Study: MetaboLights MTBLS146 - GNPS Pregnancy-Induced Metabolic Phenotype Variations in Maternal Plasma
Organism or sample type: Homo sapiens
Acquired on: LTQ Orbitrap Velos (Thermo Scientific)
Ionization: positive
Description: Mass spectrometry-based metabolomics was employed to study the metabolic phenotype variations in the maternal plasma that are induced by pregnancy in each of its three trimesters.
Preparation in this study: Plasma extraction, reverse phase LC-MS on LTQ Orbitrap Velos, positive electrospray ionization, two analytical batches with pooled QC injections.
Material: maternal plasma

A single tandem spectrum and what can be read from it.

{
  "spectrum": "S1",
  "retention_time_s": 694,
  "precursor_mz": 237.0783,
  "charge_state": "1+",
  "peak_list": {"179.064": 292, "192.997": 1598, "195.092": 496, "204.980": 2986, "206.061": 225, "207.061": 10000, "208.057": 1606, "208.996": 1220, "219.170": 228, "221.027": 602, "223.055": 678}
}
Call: Likely siloxane background ion. This scan alone may not settle the call. Estimated probability 0.93.
